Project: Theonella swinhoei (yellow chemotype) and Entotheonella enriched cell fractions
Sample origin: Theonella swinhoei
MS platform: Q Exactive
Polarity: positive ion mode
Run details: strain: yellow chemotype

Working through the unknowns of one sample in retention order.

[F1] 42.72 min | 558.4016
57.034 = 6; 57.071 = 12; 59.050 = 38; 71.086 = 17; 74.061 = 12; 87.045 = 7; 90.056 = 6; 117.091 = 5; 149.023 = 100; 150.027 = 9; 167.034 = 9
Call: Low-mass fragments fit 90.056 C3H8NO2+, 87.045 C4H7O2+, 74.061 C3H8NO+, 71.086 C5H11+, 59.050 C3H7O+, 57.071 C4H9+, 57.034 C3H5O+.

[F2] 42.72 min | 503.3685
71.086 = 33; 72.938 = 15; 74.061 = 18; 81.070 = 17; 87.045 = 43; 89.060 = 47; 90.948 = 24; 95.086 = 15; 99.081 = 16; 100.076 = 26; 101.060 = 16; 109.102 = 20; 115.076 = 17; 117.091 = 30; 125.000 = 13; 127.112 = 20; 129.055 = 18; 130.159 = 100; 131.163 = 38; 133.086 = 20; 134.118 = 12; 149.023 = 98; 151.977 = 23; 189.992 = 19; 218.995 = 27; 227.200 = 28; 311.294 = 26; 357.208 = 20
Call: Low-mass fragments fit 134.118 C6H16NO2+, 130.159 C8H20N+, 89.060 C4H9O2+, 87.045 C4H7O2+, 81.070 C6H9+, 74.061 C3H8NO+, 71.086 C5H11+.

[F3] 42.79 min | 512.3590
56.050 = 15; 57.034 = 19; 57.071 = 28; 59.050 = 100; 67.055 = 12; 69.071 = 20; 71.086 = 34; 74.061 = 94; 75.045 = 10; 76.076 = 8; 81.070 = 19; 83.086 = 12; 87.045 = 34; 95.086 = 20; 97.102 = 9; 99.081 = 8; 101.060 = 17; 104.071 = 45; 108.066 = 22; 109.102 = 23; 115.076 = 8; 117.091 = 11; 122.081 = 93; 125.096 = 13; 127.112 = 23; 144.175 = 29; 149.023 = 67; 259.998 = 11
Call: Candidate ion formulas, none certain: C28H50NO7+, score 0.39. Low-mass fragments fit 144.175 C9H22N+, 122.081 C4H12NO3+, 104.071 C4H10NO2+, 87.045 C4H7O2+, 74.061 C3H8NO+, 71.086 C5H11+, 59.050 C3H7O+, 57.071 C4H9+.
